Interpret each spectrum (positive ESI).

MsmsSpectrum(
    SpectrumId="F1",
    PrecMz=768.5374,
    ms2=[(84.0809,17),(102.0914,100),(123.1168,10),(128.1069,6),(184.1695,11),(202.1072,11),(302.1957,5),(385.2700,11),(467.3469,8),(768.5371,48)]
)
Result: By mass alone: 123.1168 C9H15+, 84.0809 C5H10N+. No formula scored well. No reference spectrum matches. It comes off at 2.0 min.

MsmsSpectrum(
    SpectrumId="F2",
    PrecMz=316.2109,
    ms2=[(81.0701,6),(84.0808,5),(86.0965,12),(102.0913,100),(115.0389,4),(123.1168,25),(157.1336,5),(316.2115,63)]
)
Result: Likely formula C16H29NO5 ([M+H]+, ion C16H30NO5+). Likely class: Fatty Acyls. Confidence 0.89. It comes off at 2.1 min.
Peaks: 81.0701 C6H9+; 84.0808 C5H10N+; 86.0965 C5H12N+; 102.0913 C5H12NO+; 115.0389 C5H7O3+; 123.1168 C9H15+; 316.2115 precursor
Structure candidates for C16H29NO5 [M+H]+, most likely first: COC(=O)CCC(=O)OCCN1C(C)(C)CC(O)CC1(C)C (0.11); CC1(C)CC(OC(=O)CCCC(=O)O)CC(C)(C)N1CCO (in silico) (0.03); COC(=O)CCC(=O)OC1CC(C)(C)N(CCO)C(C)(C)C1 (in silico) (0.03); something else (0.83)

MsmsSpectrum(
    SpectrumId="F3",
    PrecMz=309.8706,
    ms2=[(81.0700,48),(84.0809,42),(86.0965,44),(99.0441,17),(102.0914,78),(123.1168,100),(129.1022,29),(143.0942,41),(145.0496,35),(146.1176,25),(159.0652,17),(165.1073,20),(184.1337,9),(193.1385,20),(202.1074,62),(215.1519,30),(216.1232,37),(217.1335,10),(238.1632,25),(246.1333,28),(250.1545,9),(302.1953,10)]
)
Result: By mass alone: 86.0965 C5H12N+, 84.0809 C5H10N+, 81.0700 C6H9+. No formula scored well. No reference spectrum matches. It comes off at 2.4 min.

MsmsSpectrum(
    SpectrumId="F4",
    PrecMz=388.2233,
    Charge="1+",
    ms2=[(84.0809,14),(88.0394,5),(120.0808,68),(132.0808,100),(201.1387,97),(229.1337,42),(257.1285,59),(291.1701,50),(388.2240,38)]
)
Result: Tentative composition C21H30N3O4+. Likely class: Carboxylic acids and derivatives. Confidence 0.77. It comes off at 2.6 min.
Peaks: 84.0809 C5H10N+; 88.0394 C3H6NO2+; 120.0808 C8H10N+; 132.0808 C9H10N+; 201.1387 C13H17N2+; 229.1337 C14H17N2O+; 257.1285 C15H17N2O2+; 291.1701 C16H23N2O3+; 388.2240 precursor

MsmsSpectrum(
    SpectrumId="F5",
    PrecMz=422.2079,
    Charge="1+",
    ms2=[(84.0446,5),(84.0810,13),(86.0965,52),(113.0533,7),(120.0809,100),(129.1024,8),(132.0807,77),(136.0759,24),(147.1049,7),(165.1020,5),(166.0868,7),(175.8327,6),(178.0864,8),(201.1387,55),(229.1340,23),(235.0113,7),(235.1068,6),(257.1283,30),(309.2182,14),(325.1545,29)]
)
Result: Candidate ion formulas, none certain: C24H28N3O4+, score 0.53. The first would be C24H27N3O4 as [M+H]+. If C24H28N3O4+: peaks explained: 325.1545 C19H21N2O3+, 257.1283 C15H17N2O2+, 235.1068 C12H15N2O3+, 229.1340 C14H17N2O+, 201.1387 C13H17N2+, 178.0864 C10H12NO2+, 166.0868 C9H12NO2+, 165.1020 C9H13N2O+, 136.0759 C8H10NO+, 132.0807 C9H10N+, 129.1024 C6H13N2O+, 120.0809 C8H10N+, 86.0965 C5H12N+, 84.0810 C5H10N+, 84.0446 C4H6NO+. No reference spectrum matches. It comes off at 2.7 min.

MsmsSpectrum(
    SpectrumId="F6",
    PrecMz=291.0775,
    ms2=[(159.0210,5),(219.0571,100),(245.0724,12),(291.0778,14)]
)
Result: Neutral losses: CH2O2 to 245.0724. Candidate ion formulas, none certain: C15H16O4P+, score 0.65; C16H16ClO3+, score 0.21. The first would be C15H15O4P as [M+H]+. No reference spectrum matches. It comes off at 3.1 min.

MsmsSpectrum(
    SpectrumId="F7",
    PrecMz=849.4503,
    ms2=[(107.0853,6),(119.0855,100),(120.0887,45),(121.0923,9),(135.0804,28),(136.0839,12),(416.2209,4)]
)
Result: By mass alone: 119.0855 C9H11+, 107.0853 C8H11+. No formula scored well. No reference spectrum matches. It comes off at 4.6 min.

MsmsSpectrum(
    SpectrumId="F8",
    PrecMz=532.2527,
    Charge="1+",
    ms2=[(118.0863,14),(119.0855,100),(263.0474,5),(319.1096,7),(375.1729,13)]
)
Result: By mass alone: 119.0855 C9H11+, 118.0863 C5H12NO2+. No formula scored well. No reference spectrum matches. It comes off at 4.7 min.

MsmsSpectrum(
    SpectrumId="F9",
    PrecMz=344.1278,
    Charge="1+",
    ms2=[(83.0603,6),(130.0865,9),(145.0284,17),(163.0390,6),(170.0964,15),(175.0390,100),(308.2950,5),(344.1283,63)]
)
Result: [M+H]+ of C22H17NO3; best candidate, uncertain: 3-(1,3-benzodioxol-5-yl)-N,N-diphenylprop-2-enamide, O=C(C=Cc1ccc2c(c1)OCO2)N(c1ccccc1)c1ccccc1. Likely class: Cinnamic acids and derivatives. Confidence 0.55. It comes off at 4.9 min.
Peaks: 145.0284 C9H5O2+; 163.0390 C9H7O3+; 170.0964 C12H12N+; 175.0390 C10H7O3+; 344.1283 precursor
Structure candidates for C22H17NO3 [M+H]+, most likely first: 3-(1,3-benzodioxol-5-yl)-N,N-diphenylprop-2-enamide, O=C(C=Cc1ccc2c(c1)OCO2)N(c1ccccc1)c1ccccc1 (0.55); something else (0.45)

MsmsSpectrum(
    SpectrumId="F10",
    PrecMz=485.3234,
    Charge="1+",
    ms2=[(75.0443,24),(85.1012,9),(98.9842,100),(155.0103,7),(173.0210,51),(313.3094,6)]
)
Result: A weak lead: LPG O-17:0, C23H49O8P, [M+H]+. Confidence 0.62. It comes off at 5.5 min.
Peaks: 75.0443 C3H7O2+; 85.1012 C6H13+; 98.9842 H4O4P+; 155.0103 C3H8O5P+; 173.0210 C3H10O6P+; 313.3094 C20H41O2+

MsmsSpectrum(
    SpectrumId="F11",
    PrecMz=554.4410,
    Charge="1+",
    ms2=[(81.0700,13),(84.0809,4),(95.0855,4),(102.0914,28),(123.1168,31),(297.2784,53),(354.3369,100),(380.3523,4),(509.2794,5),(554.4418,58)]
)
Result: Tentative composition C32H60NO6+. Confidence 0.57. It comes off at 6.1 min.
Peaks: 81.0700 C6H9+; 84.0809 C5H10N+; 95.0855 C7H11+; 102.0914 C5H12NO+; 123.1168 C9H15+; 297.2784 C19H37O2+; 354.3369 C22H44NO2+; 380.3523 C24H46NO2+; 554.4418 precursor

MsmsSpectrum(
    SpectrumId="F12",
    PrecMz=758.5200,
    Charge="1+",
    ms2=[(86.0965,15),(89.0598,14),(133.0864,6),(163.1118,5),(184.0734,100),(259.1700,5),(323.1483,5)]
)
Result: By mass alone: 133.0864 C6H13O3+, 89.0598 C4H9O2+, 86.0965 C5H12N+. Candidate ion formulas, none certain: C44H72NO9+, score 0.20. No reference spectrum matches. It comes off at 6.9 min.

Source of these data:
Source: Homo sapiens
MS platform: Q Exactive
This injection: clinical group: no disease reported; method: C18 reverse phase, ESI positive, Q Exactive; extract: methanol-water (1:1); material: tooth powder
Dataset: phase2 1000 teeth
Keywords: Teeth, Stains
